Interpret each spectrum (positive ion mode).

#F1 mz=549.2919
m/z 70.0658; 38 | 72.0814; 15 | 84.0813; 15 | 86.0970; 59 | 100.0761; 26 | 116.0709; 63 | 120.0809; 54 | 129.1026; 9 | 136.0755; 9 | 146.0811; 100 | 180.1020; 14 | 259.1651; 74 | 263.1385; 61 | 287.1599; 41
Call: Likely formula C27H40N4O8 ([M+H]+, ion C27H41N4O8+). RT 2.9 min.
Annotated peaks: 70.0658 C4H8N+ | 72.0814 C4H10N+ | 84.0813 C5H10N+ | 86.0970 C5H12N+ | 100.0761 C5H10NO+ | 116.0709 C5H10NO2+ | 120.0809 C8H10N+ | 129.1026 C6H13N2O+ | 136.0755 C8H10NO+ | 146.0811 C6H12NO3+ | 180.1020 C10H14NO2+ | 259.1651 C12H23N2O4+ | 263.1385 C14H19N2O3+ | 287.1599 C13H23N2O5+

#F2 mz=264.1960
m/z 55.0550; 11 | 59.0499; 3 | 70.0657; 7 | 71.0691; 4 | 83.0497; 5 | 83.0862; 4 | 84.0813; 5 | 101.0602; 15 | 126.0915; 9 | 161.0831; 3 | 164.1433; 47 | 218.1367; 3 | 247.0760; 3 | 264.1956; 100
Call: Ion formula probably C16H26NO2+. RT 2.9 min.
Annotated peaks: 55.0550 C4H7+ | 59.0499 C3H7O+ | 70.0657 C4H8N+ | 83.0497 C5H7O+ | 83.0862 C6H11+ | 84.0813 C5H10N+ | 101.0602 C5H9O2+ | 126.0915 C7H12NO+ | 164.1433 C11H18N+ | 264.1956 precursor

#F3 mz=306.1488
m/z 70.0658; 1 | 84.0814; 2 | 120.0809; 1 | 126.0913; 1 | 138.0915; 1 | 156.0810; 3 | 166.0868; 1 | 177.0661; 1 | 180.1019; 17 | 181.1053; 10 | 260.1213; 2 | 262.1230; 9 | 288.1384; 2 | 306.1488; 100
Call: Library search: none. No formula scored well. Losses from the precursor: H2O to 288.1384. By mass alone: 156.0810 C11H10N+, 138.0915 C8H12NO+, 120.0809 C8H10N+, 84.0814 C5H10N+, 70.0658 C4H8N+. RT 2.9 min.

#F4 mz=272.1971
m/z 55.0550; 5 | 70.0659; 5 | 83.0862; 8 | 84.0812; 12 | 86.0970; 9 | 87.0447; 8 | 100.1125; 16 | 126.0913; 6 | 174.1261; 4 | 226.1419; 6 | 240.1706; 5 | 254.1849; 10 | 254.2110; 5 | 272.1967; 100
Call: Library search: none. No formula scored well. Losses from the precursor: CH4O to 240.1706. By mass alone: 100.1125 C6H14N+, 87.0447 C4H7O2+, 86.0970 C5H12N+, 84.0812 C5H10N+, 83.0862 C6H11+, 70.0659 C4H8N+. RT 2.9 min.

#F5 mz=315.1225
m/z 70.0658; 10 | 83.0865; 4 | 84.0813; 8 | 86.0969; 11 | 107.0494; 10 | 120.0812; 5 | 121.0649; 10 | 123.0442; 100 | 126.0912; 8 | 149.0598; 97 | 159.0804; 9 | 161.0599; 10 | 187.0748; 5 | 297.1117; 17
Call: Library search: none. No formula scored well. Losses from the precursor: H2O to 297.1117. By mass alone: 123.0442 C7H7O2+, 121.0649 C8H9O+, 107.0494 C7H7O+, 86.0969 C5H12N+, 84.0813 C5H10N+, 70.0658 C4H8N+. RT 3.0 min.

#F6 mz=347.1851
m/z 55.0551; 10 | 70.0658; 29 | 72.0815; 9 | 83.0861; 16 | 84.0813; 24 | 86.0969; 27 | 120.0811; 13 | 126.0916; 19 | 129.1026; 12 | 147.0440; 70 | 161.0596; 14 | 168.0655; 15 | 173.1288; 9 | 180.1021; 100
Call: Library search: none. No formula scored well. By mass alone: 173.1288 C8H17N2O2+, 129.1026 C6H13N2O+, 126.0916 C7H12NO+, 120.0811 C8H10N+, 86.0969 C5H12N+, 84.0813 C5H10N+, 83.0861 C6H11+, 72.0815 C4H10N+, 70.0658 C4H8N+. RT 3.0 min.

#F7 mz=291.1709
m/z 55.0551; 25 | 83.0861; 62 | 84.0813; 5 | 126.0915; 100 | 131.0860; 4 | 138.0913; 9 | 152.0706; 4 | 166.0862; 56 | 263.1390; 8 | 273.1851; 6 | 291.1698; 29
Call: Ion formula probably C16H23N2O3+. RT 3.0 min.
Annotated peaks: 55.0551 C4H7+ | 83.0861 C6H11+ | 84.0813 C5H10N+ | 126.0915 C7H12NO+ | 138.0913 C8H12NO+ | 152.0706 C8H10NO2+ | 166.0862 C9H12NO2+ | 263.1390 C14H19N2O3+ loss of C2H4 | 291.1698 precursor

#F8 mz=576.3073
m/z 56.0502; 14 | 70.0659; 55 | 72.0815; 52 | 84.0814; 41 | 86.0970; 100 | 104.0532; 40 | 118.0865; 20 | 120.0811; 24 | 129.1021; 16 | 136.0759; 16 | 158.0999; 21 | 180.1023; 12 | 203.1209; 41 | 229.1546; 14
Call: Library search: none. No formula scored well. By mass alone: 136.0759 C8H10NO+, 120.0811 C8H10N+, 118.0865 C5H12NO2+, 86.0970 C5H12N+, 84.0814 C5H10N+, 72.0815 C4H10N+, 70.0659 C4H8N+, 56.0502 C3H6N+. RT 3.0 min.

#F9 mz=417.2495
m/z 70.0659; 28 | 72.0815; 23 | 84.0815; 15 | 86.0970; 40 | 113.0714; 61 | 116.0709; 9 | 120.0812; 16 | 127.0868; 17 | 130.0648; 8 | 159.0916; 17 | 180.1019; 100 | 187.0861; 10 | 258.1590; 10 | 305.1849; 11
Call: Ion formula probably C22H33N4O4+. RT 3.0 min.
Annotated peaks: 70.0659 C4H8N+ | 72.0815 C4H10N+ | 84.0815 C5H10N+ | 86.0970 C5H12N+ | 113.0714 C5H9N2O+ | 116.0709 C5H10NO2+ | 120.0812 C8H10N+ | 127.0868 C6H11N2O+ | 130.0648 C9H8N+ | 159.0916 C10H11N2+ | 180.1019 C10H14NO2+ | 187.0861 C11H11N2O+
Candidates for C22H32N4O4 [M+H]+, with the chance of each: CCC(C)C(NC(=O)C(Cc1c[nH]c2ccccc12)NC(=O)C(N)C(C)C)C(=O)O 0.17 | CCC(C)C(N)C(=O)NC(Cc1c[nH]c2ccccc12)C(=O)NC(C(=O)O)C(C)C 0.03 | something else 0.80

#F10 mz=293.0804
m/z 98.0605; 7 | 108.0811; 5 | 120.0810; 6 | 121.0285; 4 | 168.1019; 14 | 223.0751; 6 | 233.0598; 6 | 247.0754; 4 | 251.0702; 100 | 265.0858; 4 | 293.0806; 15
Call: Likely formula C18H12O4 ([M+H]+, ion C18H13O4+). RT 3.0 min.
Annotated peaks: 223.0751 C15H11O2+ loss of C3H2O2 | 233.0598 C16H9O2+ loss of C2H4O2 | 247.0754 C17H11O2+ loss of CH2O2 | 251.0702 C16H11O3+ loss of C2H2O | 293.0806 precursor

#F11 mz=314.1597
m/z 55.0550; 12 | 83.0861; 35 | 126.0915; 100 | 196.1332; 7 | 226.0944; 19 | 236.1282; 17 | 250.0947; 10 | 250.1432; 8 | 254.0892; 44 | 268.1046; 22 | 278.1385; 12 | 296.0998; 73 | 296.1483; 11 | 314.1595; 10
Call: Ion formula probably C15H24NO6+. This ion alone may not settle the call. RT 3.1 min.

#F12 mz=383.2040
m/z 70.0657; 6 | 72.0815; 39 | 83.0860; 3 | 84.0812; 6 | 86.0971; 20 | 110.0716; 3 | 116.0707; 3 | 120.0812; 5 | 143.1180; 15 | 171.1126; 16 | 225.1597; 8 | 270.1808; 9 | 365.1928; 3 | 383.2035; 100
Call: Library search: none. Tentative formulas, best first: C16H27N6O5+ 0.15. By mass alone: 143.1180 C7H15N2O+, 120.0812 C8H10N+, 116.0707 C5H10NO2+, 110.0716 C5H8N3+, 86.0971 C5H12N+, 84.0812 C5H10N+, 83.0860 C6H11+, 72.0815 C4H10N+, 70.0657 C4H8N+. RT 3.1 min.

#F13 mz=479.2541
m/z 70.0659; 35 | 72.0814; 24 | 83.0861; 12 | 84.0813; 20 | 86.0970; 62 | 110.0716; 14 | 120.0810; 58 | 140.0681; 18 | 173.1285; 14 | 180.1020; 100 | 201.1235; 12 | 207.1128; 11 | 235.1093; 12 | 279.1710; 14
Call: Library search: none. No formula scored well. By mass alone: 120.0810 C8H10N+, 110.0716 C5H8N3+, 86.0970 C5H12N+, 84.0813 C5H10N+, 83.0861 C6H11+, 72.0814 C4H10N+, 70.0659 C4H8N+. RT 3.1 min.

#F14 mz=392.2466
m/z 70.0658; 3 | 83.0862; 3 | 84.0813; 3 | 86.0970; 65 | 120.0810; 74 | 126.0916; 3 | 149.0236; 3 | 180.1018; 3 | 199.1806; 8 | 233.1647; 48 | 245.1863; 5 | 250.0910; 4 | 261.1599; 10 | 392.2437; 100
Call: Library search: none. No formula scored well. By mass alone: 120.0810 C8H10N+, 86.0970 C5H12N+. RT 3.1 min.

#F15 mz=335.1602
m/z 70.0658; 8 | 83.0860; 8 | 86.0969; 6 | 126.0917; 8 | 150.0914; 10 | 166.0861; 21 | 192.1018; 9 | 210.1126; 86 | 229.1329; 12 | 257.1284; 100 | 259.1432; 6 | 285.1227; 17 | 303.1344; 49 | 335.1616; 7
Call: Likely formula C17H22N2O5 ([M+H]+, ion C17H23N2O5+). This scan alone may not settle the call. RT 3.2 min.
Annotated peaks: 70.0658 C4H8N+ | 83.0860 C6H11+ | 86.0969 C5H12N+ | 126.0917 C7H12NO+ | 150.0914 C9H12NO+ | 166.0861 C9H12NO2+ | 192.1018 C11H14NO2+ | 210.1126 C11H16NO3+ | 229.1329 C14H17N2O+ | 257.1284 C15H17N2O2+ loss of C2H6O3 | 285.1227 C16H17N2O3+ loss of CH6O2 | 303.1344 C16H19N2O4+ loss of CH4O | 335.1616 precursor

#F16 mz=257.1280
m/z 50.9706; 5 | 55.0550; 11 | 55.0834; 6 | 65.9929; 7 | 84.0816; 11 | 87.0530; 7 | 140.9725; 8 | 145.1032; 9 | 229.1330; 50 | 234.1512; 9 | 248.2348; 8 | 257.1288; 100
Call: Ion formula probably C15H17N2O2+. RT 3.2 min.
Annotated peaks: 55.0550 C4H7+ | 84.0816 C5H10N+ | 229.1330 C14H17N2O+ loss of CO | 257.1288 precursor

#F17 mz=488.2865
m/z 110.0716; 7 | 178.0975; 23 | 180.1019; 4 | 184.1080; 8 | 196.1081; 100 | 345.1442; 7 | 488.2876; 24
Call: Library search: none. Tentative formulas, best first: C25H38N5O5+ 0.24. By mass alone: 110.0716 C5H8N3+. RT 3.2 min.

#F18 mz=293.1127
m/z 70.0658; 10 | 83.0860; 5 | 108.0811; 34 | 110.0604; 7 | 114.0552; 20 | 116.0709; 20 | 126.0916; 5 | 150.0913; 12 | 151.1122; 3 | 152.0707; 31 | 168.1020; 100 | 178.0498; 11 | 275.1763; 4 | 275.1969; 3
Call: Likely formula C14H16N2O5 ([M+H]+, ion C14H17N2O5+). RT 3.3 min.
Annotated peaks: 70.0658 C4H8N+ | 83.0860 C6H11+ | 108.0811 C7H10N+ | 110.0604 C6H8NO+ | 114.0552 C5H8NO2+ | 116.0709 C5H10NO2+ | 126.0916 C7H12NO+ | 150.0913 C9H12NO+ | 152.0707 C8H10NO2+ | 168.1020 C9H14NO2+ | 178.0498 C9H8NO3+

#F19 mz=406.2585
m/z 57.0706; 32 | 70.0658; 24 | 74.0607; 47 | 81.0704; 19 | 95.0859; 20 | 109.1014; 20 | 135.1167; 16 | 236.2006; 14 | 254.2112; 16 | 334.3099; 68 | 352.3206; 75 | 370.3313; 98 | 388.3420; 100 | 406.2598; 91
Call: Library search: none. No formula scored well. By mass alone: 135.1167 C10H15+, 109.1014 C8H13+, 95.0859 C7H11+, 81.0704 C6H9+, 74.0607 C3H8NO+, 70.0658 C4H8N+, 57.0706 C4H9+. RT 3.3 min.

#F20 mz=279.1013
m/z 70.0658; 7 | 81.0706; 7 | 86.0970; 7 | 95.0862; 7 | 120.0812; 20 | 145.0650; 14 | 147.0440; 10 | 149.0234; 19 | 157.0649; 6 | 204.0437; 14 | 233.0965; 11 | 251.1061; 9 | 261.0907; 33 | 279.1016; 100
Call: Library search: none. No formula scored well. Losses from the precursor: H2O to 261.0907, CO to 251.1061, CH2O2 to 233.0965. By mass alone: 120.0812 C8H10N+, 95.0862 C7H11+, 86.0970 C5H12N+, 81.0706 C6H9+, 70.0658 C4H8N+. RT 3.4 min.

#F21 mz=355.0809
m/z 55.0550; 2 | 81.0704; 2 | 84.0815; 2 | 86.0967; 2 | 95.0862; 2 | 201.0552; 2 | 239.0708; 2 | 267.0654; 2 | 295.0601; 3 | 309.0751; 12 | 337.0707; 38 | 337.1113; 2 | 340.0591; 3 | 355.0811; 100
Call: Likely formula C19H14O7 ([M+H]+, ion C19H15O7+). RT 3.5 min.
Annotated peaks: 55.0550 C4H7+ | 201.0552 C12H9O3+ | 239.0708 C15H11O3+ | 267.0654 C16H11O4+ loss of C3H4O3 | 295.0601 C17H11O5+ loss of C2H4O2 | 309.0751 C18H13O5+ loss of CH2O2 | 337.0707 C19H13O6+ loss of H2O | 355.0811 precursor

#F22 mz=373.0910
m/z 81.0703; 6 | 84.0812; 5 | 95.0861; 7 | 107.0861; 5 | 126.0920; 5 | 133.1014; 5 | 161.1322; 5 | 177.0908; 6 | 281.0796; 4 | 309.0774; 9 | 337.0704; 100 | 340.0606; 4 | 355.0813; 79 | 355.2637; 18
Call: Likely formula C19H16O8 ([M+H]+, ion C19H17O8+). RT 3.5 min.
Annotated peaks: 81.0703 C6H9+ | 95.0861 C7H11+ | 107.0861 C8H11+ | 177.0908 C11H13O2+ | 309.0774 C18H13O5+ loss of CH2O2 + H2O | 337.0704 C19H13O6+ loss of 2 H2O | 355.0813 C19H15O7+ loss of H2O

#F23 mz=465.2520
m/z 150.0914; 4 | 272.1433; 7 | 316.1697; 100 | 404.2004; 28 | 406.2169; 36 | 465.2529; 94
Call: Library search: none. Tentative formulas, best first: C23H37N4O4S+ 0.19. RT 3.7 min.

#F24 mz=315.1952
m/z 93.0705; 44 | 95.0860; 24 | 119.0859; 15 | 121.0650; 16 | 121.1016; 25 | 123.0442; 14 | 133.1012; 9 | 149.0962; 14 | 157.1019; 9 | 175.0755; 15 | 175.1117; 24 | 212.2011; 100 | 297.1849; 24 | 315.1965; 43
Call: Composition C20H27O3+; not identified further. RT 3.7 min.
Annotated peaks: 93.0705 C7H9+ | 95.0860 C7H11+ | 119.0859 C9H11+ | 121.0650 C8H9O+ | 121.1016 C9H13+ | 123.0442 C7H7O2+ | 133.1012 C10H13+ | 149.0962 C10H13O+ | 157.1019 C12H13+ | 175.0755 C11H11O2+ | 175.1117 C12H15O+ | 297.1849 C20H25O2+ loss of H2O | 315.1965 precursor

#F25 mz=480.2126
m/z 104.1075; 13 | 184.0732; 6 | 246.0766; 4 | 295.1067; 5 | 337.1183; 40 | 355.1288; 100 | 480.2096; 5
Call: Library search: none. Tentative formulas, best first: C26H30N3O6+ 0.31. By mass alone: 104.1075 C5H14NO+. RT 3.7 min.

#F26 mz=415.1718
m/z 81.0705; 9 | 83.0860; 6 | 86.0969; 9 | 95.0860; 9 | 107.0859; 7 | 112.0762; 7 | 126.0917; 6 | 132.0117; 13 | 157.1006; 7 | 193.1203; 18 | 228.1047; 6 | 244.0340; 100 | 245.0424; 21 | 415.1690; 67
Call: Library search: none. No formula scored well. By mass alone: 126.0917 C7H12NO+, 112.0762 C6H10NO+, 107.0859 C8H11+, 95.0860 C7H11+, 86.0969 C5H12N+, 83.0860 C6H11+, 81.0705 C6H9+. RT 3.7 min.

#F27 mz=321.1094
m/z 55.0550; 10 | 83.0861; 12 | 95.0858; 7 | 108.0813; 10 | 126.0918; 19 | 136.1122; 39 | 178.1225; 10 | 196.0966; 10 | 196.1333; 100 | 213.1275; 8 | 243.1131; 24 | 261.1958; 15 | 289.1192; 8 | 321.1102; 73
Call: Composition C18H18NaO4+; not identified further. This ion alone may not settle the call. Much of the strong signal is not assigned to this ion. RT 3.7 min.

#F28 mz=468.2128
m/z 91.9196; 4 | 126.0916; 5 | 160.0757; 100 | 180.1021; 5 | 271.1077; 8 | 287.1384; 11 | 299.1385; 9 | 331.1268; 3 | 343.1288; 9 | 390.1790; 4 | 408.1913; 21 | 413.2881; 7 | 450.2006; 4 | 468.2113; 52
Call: Likely formula C25H29N3O6 ([M+H]+, ion C25H30N3O6+). Likely class: Tetrapyrroles and derivatives. RT 3.9 min.
Annotated peaks: 126.0916 C7H12NO+ | 160.0757 C10H10NO+ | 180.1021 C10H14NO2+ | 271.1077 C15H15N2O3+ | 287.1384 C16H19N2O3+ | 299.1385 C17H19N2O3+ | 343.1288 C18H19N2O5+ | 408.1913 C23H26N3O4+ loss of C2H4O2 | 468.2113 precursor

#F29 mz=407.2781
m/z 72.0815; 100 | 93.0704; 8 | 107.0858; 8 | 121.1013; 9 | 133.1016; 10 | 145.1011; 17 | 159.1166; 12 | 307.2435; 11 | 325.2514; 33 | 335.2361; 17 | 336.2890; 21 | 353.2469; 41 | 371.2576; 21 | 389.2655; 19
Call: Composition C24H39O5+; not identified further. RT 4.0 min.

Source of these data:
Organism: Homo sapiens
Acquired on: Q Exactive
Extract: methanol-water (1:1)
Clinical group: rheumatoid arthritis
Method: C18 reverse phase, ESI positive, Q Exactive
Treatment: anti-inflammatory diet
Time: visit T1
Material: feces
Title: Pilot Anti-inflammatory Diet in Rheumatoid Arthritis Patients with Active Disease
